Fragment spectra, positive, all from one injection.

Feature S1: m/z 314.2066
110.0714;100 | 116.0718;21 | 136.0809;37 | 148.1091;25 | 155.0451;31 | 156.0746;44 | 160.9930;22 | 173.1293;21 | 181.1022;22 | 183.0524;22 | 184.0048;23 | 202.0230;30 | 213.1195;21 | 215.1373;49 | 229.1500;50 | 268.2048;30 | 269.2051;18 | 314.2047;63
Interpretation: Tentative composition C15H28N3O4+. This scan alone may not settle the call. Some main peaks are unassigned, so the spectrum may be mixed. Retention 1.2 min.

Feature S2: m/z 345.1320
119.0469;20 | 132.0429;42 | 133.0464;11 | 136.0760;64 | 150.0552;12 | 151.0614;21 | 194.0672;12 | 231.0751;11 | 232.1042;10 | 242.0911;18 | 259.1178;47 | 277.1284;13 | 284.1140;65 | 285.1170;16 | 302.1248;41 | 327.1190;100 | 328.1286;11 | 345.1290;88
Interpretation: Mass differences fit H2O to 327.1190, HNCO to 302.1248. Candidate ion formulas, none certain: C14H21N2O8+, score 0.33. Retention 1.2 min.

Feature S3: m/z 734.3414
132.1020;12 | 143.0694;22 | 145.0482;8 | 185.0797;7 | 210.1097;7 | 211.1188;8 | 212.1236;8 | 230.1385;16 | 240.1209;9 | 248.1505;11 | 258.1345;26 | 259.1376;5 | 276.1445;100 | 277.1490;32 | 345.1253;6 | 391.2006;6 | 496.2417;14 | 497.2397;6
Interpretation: Candidate ion formulas, none certain: C37H52NO14+, score 0.14. Retention 1.3 min.

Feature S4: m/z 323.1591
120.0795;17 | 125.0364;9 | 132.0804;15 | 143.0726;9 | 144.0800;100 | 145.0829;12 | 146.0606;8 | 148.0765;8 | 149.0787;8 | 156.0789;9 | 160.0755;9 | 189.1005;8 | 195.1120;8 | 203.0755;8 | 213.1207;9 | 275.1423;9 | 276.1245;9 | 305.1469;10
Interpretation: Tentative composition C16H23N2O5+. This scan alone may not settle the call. Retention 1.3 min.
Peak assignments: m/z 305.1469 C16H21N2O4+ (loss of H2O); m/z 276.1245 C15H18NO4+ (loss of CH5NO); m/z 275.1423 C15H19N2O3+ (loss of CH4O2); m/z 195.1120 C10H15N2O2+; m/z 189.1005 C11H13N2O+; m/z 160.0755 C10H10NO+; m/z 148.0765 C9H10NO+; m/z 146.0606 C9H8NO+; m/z 144.0800 C10H10N+; m/z 132.0804 C9H10N+; m/z 125.0364 C5H5N2O2+; m/z 120.0795 C8H10N+

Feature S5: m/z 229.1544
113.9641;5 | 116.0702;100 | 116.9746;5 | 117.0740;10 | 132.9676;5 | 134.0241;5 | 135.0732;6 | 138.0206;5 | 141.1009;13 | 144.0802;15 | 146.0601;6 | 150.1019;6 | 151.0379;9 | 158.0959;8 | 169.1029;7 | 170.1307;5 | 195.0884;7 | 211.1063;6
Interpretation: C11H21N2O3+; most likely C11H20N2O3 as [M+H]+. No structure assigned. This scan alone may not settle the call. Retention 1.3 min.
Peak assignments: m/z 158.0959 C11H12N+ (loss of H9NO3); m/z 144.0802 C10H10N+ (loss of CH11NO3); m/z 141.1009 C7H13N2O+ (loss of C4H8O2); m/z 116.0702 C5H10NO2+

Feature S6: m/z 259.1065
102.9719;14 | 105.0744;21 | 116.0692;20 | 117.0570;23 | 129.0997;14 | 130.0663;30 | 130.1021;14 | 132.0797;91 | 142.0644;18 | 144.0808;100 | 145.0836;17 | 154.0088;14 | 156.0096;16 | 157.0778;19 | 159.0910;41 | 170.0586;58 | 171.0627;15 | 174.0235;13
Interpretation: By mass alone: 116.0692 C5H10NO2+. Candidate ion formulas, none certain: C14H15N2O3+, score 0.14. Retention 1.3 min.

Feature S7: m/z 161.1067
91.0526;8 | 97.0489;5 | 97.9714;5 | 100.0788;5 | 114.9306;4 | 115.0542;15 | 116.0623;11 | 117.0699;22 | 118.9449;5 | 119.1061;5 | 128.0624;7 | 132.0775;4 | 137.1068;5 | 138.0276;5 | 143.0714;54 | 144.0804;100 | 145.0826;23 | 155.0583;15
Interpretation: [M+H]+ of C10H12N2, probably Tryptamine, NCCc1c[nH]c2ccccc12. Likely class: Indoles and derivatives. This scan alone may not settle the call. Retention 1.3 min.
Peak assignments: m/z 144.0804 C10H10N+ (loss of NH3); m/z 117.0699 C9H9+ (loss of CH4N2); m/z 115.0542 C9H7+ (loss of CH6N2); m/z 91.0526 C7H7+ (loss of C3H6N2)
Chance of each structure for C10H12N2 [M+H]+: Tryptamine, NCCc1c[nH]c2ccccc12 0.78; not listed 0.22

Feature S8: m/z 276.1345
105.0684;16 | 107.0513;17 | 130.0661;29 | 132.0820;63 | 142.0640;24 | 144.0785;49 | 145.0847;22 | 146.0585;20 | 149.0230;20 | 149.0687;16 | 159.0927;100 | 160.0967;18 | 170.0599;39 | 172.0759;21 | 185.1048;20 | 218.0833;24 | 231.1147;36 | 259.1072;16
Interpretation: [M+H]+ of C14H17N3O3; a weak lead is tryptophylalanine, CC(NC(=O)C(N)Cc1c[nH]c2ccccc12)C(=O)O or something close to it. Likely class: Carboxylic acids and derivatives. Retention 1.4 min.
Peak assignments: m/z 259.1072 C14H15N2O3+ (loss of NH3); m/z 231.1147 C13H15N2O2+ (loss of CH3NO); m/z 218.0833 C12H12NO3+ (loss of C2H6N2); m/z 172.0759 C11H10NO+; m/z 170.0599 C11H8NO+; m/z 159.0927 C10H11N2+; m/z 149.0230 C8H5O3+; m/z 146.0585 C9H8NO+; m/z 142.0640 C10H8N+; m/z 132.0820 C9H10N+; m/z 130.0661 C9H8N+; m/z 105.0684 C8H9+
Chance of each structure for C14H17N3O3 [M+H]+: tryptophylalanine, CC(NC(=O)C(N)Cc1c[nH]c2ccccc12)C(=O)O 0.40; Alanyl-tryptophan, CC(N)C(=O)NC(Cc1c[nH]c2ccccc12)C(=O)O 0.16; not listed 0.44

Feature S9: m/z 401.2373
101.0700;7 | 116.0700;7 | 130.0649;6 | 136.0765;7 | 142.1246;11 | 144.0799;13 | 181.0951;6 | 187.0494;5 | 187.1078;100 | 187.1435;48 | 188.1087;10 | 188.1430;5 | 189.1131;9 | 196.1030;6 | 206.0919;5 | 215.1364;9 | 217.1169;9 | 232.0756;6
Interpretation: By mass alone: 142.1246 C8H16NO+, 116.0700 C5H10NO2+, 101.0700 C4H9N2O+. Retention 1.4 min.

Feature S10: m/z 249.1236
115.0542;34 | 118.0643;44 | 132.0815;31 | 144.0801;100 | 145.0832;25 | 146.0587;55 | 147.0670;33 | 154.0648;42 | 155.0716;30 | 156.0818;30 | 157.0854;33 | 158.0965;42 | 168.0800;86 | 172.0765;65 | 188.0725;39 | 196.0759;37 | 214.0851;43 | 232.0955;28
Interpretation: Tentative composition C13H17N2O3+. This scan alone may not settle the call. Retention 1.5 min.
Peak assignments: m/z 232.0955 C13H14NO3+ (loss of NH3); m/z 214.0851 C13H12NO2+ (loss of H2O + NH3); m/z 196.0759 C13H10NO+ (loss of 2 H2O + NH3); m/z 188.0725 C11H10NO2+ (loss of C2H7NO); m/z 172.0765 C11H10NO+ (loss of C2H7NO2); m/z 168.0800 C12H10N+ (loss of CH7NO3); m/z 158.0965 C11H12N+ (loss of C2H5NO3); m/z 157.0854 C8H13O3+ (loss of C5H4N2); m/z 156.0818 C11H10N+ (loss of C2H7NO3); m/z 155.0716 C8H11O3+ (loss of C5H6N2); m/z 154.0648 C11H8N+ (loss of C2H9NO3); m/z 146.0587 C9H8NO+; m/z 144.0801 C10H10N+; m/z 132.0815 C9H10N+; m/z 118.0643 C8H8N+; m/z 115.0542 C9H7+

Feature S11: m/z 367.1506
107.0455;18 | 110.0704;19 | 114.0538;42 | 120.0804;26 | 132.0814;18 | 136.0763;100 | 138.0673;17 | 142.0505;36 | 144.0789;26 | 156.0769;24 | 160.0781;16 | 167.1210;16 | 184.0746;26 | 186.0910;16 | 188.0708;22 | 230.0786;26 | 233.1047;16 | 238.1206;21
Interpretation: [M+H]+ of C17H22N2O7; a weak lead is 1-beta-D-Glucopyranosyl-L-tryptophan, NC(Cc1cn(C2OC(CO)C(O)C(O)C2O)c2ccccc12)C(=O)O or something close to it. This scan alone may not settle the call. Retention 1.5 min.
Peak assignments: m/z 188.0708 C11H10NO2+; m/z 186.0910 C12H12NO+; m/z 184.0746 C12H10NO+; m/z 142.0505 C6H8NO3+; m/z 136.0763 C8H10NO+; m/z 132.0814 C9H10N+; m/z 120.0804 C8H10N+; m/z 114.0538 C5H8NO2+; m/z 107.0455 C2H7N2O3+
Chance of each structure for C17H22N2O7 [M+H]+: 1-beta-D-Glucopyranosyl-L-tryptophan, NC(Cc1cn(C2OC(CO)C(O)C(O)C2O)c2ccccc12)C(=O)O 0.30; not listed 0.70

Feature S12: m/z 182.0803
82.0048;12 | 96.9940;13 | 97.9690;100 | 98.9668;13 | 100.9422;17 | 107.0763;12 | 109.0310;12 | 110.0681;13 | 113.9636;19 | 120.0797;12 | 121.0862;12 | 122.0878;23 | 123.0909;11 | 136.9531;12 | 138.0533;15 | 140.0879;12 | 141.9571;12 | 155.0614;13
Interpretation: Tentative composition C9H12NO3+. This scan alone may not settle the call. Some main peaks are unassigned, so the spectrum may be mixed. Retention 1.5 min.

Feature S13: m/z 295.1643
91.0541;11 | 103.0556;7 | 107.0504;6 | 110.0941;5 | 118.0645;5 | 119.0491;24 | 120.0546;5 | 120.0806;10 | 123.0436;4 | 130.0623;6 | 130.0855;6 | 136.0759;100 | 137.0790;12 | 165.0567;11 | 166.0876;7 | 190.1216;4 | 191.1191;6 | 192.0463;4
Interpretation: [M+H]+ of C15H22N2O4; a weak lead is H-Leu-Tyr-OH, CC(C)CC(N)C(=O)NC(Cc1ccc(O)cc1)C(=O)O or something close to it. Likely class: Carboxylic acids and derivatives. Retention 1.5 min.
Peak assignments: m/z 191.1191 C11H15N2O+; m/z 190.1216 C12H16NO+; m/z 166.0876 C9H12NO2+; m/z 136.0759 C8H10NO+; m/z 130.0855 C6H12NO2+; m/z 123.0436 C7H7O2+; m/z 120.0806 C8H10N+; m/z 119.0491 C8H7O+; m/z 118.0645 C8H8N+; m/z 107.0504 C7H7O+; m/z 103.0556 C8H7+; m/z 91.0541 C7H7+
Chance of each structure for C15H22N2O4 [M+H]+: H-Leu-Tyr-OH, CC(C)CC(N)C(=O)NC(Cc1ccc(O)cc1)C(=O)O 0.08; H-Tyr-Ile-OH, CCC(C)C(NC(=O)C(N)Cc1ccc(O)cc1)C(=O)O 0.06; H-Tyr-Leu-OH, CC(C)CC(NC(=O)C(N)Cc1ccc(O)cc1)C(=O)O 0.04; not listed 0.82

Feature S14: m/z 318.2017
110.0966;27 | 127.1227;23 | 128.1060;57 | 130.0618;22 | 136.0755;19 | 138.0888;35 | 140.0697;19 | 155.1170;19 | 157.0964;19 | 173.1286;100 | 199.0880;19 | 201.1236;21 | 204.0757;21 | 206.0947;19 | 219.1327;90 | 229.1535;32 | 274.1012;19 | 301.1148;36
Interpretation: By mass alone: 127.1227 C7H15N2+. Candidate ion formulas, none certain: C14H28N3O5+, score 0.11. Retention 1.5 min.

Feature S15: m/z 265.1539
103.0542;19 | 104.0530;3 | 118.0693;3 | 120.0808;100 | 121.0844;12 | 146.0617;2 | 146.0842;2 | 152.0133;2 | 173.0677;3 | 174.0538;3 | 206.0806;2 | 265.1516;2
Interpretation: [M+H]+ of C14H20N2O3; a weak lead is Phenylalanylvaline, CC(C)C(NC(=O)C(N)Cc1ccccc1)C(=O)O or something close to it. Retention 1.5 min.
Peak assignments: m/z 120.0808 C8H10N+; m/z 103.0542 C8H7+
Chance of each structure for C14H20N2O3 [M+H]+: Phenylalanylvaline, CC(C)C(NC(=O)C(N)Cc1ccccc1)C(=O)O 0.64; not listed 0.36

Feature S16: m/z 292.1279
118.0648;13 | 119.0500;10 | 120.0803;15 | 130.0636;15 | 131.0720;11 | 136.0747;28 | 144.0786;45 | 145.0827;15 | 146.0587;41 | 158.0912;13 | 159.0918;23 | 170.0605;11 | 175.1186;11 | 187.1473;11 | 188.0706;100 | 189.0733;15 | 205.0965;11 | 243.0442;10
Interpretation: Tentative composition C14H18N3O4+. This scan alone may not settle the call. Retention 1.9 min.
Peak assignments: m/z 205.0965 C11H13N2O2+ (loss of C3H5NO2); m/z 188.0706 C11H10NO2+; m/z 170.0605 C11H8NO+; m/z 159.0918 C10H11N2+; m/z 158.0912 C6H12N3O2+; m/z 146.0587 C9H8NO+; m/z 136.0747 C8H10NO+; m/z 131.0720 C6H11O3+; m/z 130.0636 C9H8N+; m/z 120.0803 C8H10N+; m/z 119.0500 C8H7O+; m/z 118.0648 C8H8N+
Chance of each structure for C14H17N3O4 [M+H]+: NC(CO)C(=O)NC(Cc1c[nH]c2ccccc12)C(=O)O 0.16; not listed 0.84

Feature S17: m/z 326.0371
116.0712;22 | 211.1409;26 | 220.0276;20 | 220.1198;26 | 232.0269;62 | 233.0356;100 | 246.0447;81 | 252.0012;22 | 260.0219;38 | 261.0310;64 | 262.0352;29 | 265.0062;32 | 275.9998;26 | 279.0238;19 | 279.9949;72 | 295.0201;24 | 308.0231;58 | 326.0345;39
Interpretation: [M+H]+ of C11H11N5O3S2, probably Urothion, CSc1c(C(O)CO)sc2nc3nc(N)[nH]c(=O)c3nc12. Likely class: Pteridines and derivatives. Retention 1.9 min.
Peak assignments: m/z 326.0345 C11H12N5O3S2+ precursor; m/z 279.9949 C9H6N5O2S2+ (loss of C2H6O); m/z 275.9998 C10H6N5OS2+ (loss of CH6O2); m/z 260.0219 C10H6N5O2S+ (loss of CH6OS); m/z 252.0012 C8H6N5OS2+ (loss of C3H6O2); m/z 246.0447 C10H8N5OS+ (loss of CH4O2S); m/z 232.0269 C9H6N5OS+ (loss of C2H6O2S); m/z 220.0276 C8H6N5OS+
Chance of each structure for C11H11N5O3S2 [M+H]+: Urothion, CSc1c(C(O)CO)sc2nc3nc(N)[nH]c(=O)c3nc12 0.74; not listed 0.26

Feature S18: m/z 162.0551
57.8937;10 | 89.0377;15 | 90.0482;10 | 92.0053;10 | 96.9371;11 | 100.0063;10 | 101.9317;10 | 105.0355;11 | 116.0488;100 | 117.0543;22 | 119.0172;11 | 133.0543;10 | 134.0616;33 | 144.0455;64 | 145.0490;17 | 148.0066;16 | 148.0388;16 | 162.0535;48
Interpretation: C9H8NO2+; most likely C9H7NO2 as [M+H]+. No structure assigned. This scan alone may not settle the call. Retention 1.9 min.
Peak assignments: m/z 162.0535 C9H8NO2+ precursor; m/z 148.0388 C8H6NO2+ (loss of CH2); m/z 144.0455 C9H6NO+ (loss of H2O); m/z 134.0616 C8H8NO+ (loss of CO); m/z 116.0488 C8H6N+ (loss of CH2O2); m/z 89.0377 C7H5+ (loss of C2H3NO2)
Chance of each structure for C9H7NO2 [M+H]+: Jineol, Oc1cnc2c(O)cccc2c1 0.10; 4,6-Dihydroxyquinoline, O=c1cc[nH]c2ccc(O)cc12 0.05; 5-hydroxy-1H-quinolin-4-one, O=c1cc[nH]c2cccc(O)c12 0.04; not listed 0.81

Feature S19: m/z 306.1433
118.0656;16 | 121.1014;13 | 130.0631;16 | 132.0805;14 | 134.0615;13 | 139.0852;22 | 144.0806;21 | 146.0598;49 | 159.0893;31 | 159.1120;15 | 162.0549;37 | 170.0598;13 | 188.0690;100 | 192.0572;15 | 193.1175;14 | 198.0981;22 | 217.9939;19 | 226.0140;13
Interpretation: Tentative composition C15H20N3O4+. This scan alone may not settle the call. Retention 2.0 min.
Peak assignments: m/z 188.0690 C11H10NO2+; m/z 170.0598 C11H8NO+; m/z 162.0549 C9H8NO2+; m/z 159.1120 C7H15N2O2+; m/z 146.0598 C9H8NO+; m/z 144.0806 C10H10N+; m/z 139.0852 C7H11N2O+; m/z 134.0615 C8H8NO+; m/z 132.0805 C9H10N+; m/z 121.1014 C9H13+; m/z 118.0656 C8H8N+

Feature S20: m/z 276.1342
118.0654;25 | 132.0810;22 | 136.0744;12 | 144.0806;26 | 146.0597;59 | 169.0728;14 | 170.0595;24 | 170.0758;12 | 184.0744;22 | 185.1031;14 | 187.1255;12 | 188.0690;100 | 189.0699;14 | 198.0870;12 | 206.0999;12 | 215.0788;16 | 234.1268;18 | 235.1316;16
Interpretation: [M+H]+ of C14H17N3O3; a weak lead is Alanyl-tryptophan, CC(N)C(=O)NC(Cc1c[nH]c2ccccc12)C(=O)O or something close to it. Retention 2.0 min.
Peak assignments: m/z 198.0870 C8H12N3O3+ (loss of C6H6); m/z 188.0690 C11H10NO2+ (loss of C3H8N2O); m/z 184.0744 C12H10NO+ (loss of C2H8N2O2); m/z 170.0595 C11H8NO+; m/z 146.0597 C9H8NO+; m/z 144.0806 C10H10N+; m/z 136.0744 C8H10NO+; m/z 132.0810 C9H10N+; m/z 118.0654 C8H8N+
Chance of each structure for C14H17N3O3 [M+H]+: Alanyl-tryptophan, CC(N)C(=O)NC(Cc1c[nH]c2ccccc12)C(=O)O 0.40; tryptophylalanine, CC(NC(=O)C(N)Cc1c[nH]c2ccccc12)C(=O)O 0.06; 2-(3-aminopropanoylamino)-3-(1H-indol-3-yl)propanoic acid, NCCC(=O)NC(Cc1c[nH]c2ccccc12)C(=O)O (in silico) 0.03; not listed 0.51

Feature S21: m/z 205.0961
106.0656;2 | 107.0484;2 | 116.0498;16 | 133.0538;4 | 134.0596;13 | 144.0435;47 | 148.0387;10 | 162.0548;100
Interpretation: C11H13N2O2+; most likely C11H12N2O2 as [M+H]+. No structure assigned. Retention 2.1 min.
Peak assignments: m/z 162.0548 C9H8NO2+ (loss of C2H5N); m/z 148.0387 C8H6NO2+ (loss of C3H7N); m/z 144.0435 C9H6NO+ (loss of C2H7NO); m/z 134.0596 C8H8NO+ (loss of C3H5NO); m/z 116.0498 C8H6N+ (loss of C3H7NO2)

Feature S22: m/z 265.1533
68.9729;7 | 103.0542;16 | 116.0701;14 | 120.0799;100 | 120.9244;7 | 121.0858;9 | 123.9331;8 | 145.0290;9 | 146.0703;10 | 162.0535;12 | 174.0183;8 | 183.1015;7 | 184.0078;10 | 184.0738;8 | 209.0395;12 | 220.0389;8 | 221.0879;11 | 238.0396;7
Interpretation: [M+H]+ of C14H20N2O3; a weak lead is Feruloylputrescine, COc1cc(C=CC(=O)NCCCCN)ccc1O or something close to it. This scan alone may not settle the call. Retention 2.1 min.
Peak assignments: m/z 184.0738 C12H10NO+ (loss of C2H11NO2); m/z 183.1015 C10H15O3+ (loss of C4H6N2); m/z 162.0535 C9H8NO2+; m/z 145.0290 C9H5O2+; m/z 120.0799 C8H10N+; m/z 116.0701 C5H10NO2+; m/z 103.0542 C8H7+
Chance of each structure for C14H20N2O3 [M+H]+: Feruloylputrescine, COc1cc(C=CC(=O)NCCCCN)ccc1O 0.36; COc1ccc(C=CC(=O)NCCCCN)cc1O 0.12; not listed 0.52

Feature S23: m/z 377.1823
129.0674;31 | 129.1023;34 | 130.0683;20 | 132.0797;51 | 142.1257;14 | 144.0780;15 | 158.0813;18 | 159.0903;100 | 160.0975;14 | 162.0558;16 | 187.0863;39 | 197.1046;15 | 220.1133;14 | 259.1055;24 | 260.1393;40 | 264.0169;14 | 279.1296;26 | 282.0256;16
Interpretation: [M+H]+ of C18H24N4O5; a weak lead is CC(NC(=O)C(Cc1c[nH]c2ccccc12)NC(=O)C(N)C(C)O)C(=O)O or something close to it. This scan alone may not settle the call. Retention 2.2 min.
Peak assignments: m/z 260.1393 C14H18N3O2+; m/z 220.1133 C16H14N+; m/z 197.1046 C8H13N4O2+; m/z 187.0863 C11H11N2O+; m/z 162.0558 C9H8NO2+; m/z 160.0975 C7H14NO3+; m/z 159.0903 C10H11N2+; m/z 158.0813 C7H12NO3+; m/z 132.0797 C9H10N+; m/z 129.1023 C6H13N2O+; m/z 129.0674 C5H9N2O2+
Chance of each structure for C18H24N4O5 [M+H]+: CC(NC(=O)C(Cc1c[nH]c2ccccc12)NC(=O)C(N)C(C)O)C(=O)O 0.30; not listed 0.70

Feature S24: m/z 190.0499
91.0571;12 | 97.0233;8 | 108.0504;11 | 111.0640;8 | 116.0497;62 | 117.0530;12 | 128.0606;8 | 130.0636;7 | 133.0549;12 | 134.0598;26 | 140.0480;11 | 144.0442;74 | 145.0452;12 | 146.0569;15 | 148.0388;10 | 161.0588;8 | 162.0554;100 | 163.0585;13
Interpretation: C10H8NO3+; most likely C10H7NO3 as [M+H]+. No structure assigned. Retention 2.2 min.
Peak assignments: m/z 162.0554 C9H8NO2+ (loss of CO); m/z 148.0388 C8H6NO2+ (loss of C2H2O); m/z 144.0442 C9H6NO+ (loss of CH2O2); m/z 134.0598 C8H8NO+ (loss of C2O2); m/z 116.0497 C8H6N+ (loss of C2H2O3)

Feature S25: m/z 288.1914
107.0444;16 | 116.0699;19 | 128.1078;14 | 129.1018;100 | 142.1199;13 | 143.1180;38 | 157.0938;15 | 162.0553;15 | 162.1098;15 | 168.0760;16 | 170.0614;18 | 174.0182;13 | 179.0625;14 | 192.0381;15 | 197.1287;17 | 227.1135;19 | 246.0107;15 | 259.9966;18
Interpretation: C13H26N3O4+; most likely C13H25N3O4 as [M+H]+. No structure assigned. This scan alone may not settle the call. Retention 2.2 min.
Peak assignments: m/z 197.1287 C10H17N2O2+ (loss of C3H9NO2); m/z 143.1180 C7H15N2O+; m/z 129.1018 C6H13N2O+; m/z 128.1078 C7H14NO+; m/z 116.0699 C5H10NO2+; m/z 107.0444 C2H7N2O3+

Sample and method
Listed for the study as a whole: Homo sapiens, Rattus norvegicus
MS platform: maXis
Preparation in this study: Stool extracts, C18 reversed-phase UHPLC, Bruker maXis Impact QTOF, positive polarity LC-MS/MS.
This injection: material: stool; method: C18 RP-UHPLC, positive mode, Bruker maXis Impact
Data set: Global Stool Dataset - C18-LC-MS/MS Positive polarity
Tags: Stool
MassIVE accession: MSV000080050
